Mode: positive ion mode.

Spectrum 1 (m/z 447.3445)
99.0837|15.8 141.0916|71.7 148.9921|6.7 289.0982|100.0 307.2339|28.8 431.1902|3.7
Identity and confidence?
Ion formula probably C28H47O4+. This scan alone may not settle the call. Much of the strong signal is not assigned to this ion. Retention 89.8 min.

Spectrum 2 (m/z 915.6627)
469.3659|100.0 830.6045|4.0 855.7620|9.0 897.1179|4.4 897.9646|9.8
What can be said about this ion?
Ion formula probably C56H92NaO8+. Confidence 0.54. Retention 90.0 min.
Peak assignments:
  469.3659 = C31H49O3+

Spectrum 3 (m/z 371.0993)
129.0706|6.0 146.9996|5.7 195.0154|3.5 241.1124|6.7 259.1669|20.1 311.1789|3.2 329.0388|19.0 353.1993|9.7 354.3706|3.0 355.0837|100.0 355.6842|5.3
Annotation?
Reads as siloxane background ion. This scan alone may not settle the call. Confidence 0.93. Retention 89.6 min.

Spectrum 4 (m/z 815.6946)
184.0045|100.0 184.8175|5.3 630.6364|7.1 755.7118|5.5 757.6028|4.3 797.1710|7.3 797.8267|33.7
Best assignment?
Ion formula probably C47H96N2O6P+. Retention 89.7 min.

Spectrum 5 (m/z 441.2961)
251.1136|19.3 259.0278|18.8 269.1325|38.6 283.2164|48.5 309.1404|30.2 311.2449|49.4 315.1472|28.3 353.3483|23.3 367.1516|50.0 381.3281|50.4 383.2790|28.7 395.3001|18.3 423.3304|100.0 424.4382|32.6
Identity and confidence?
Ion formula probably C26H42NaO4+. This ion alone may not settle the call. Much of the strong signal is not assigned to this ion. Retention 89.9 min.

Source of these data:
Organism or sample type: Mus musculus
MS platform: LTQ Orbitrap Velos Pro
Study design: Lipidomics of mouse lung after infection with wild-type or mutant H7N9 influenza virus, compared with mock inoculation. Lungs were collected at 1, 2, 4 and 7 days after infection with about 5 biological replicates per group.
Sample: material: lung; time: 7 days; method: lipidomics LC-MS/MS positive mode, LTQ Orbitrap Velos Pro
Title: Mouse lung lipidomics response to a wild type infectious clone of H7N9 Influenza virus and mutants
Keywords: omics, lipidomics, H7N9
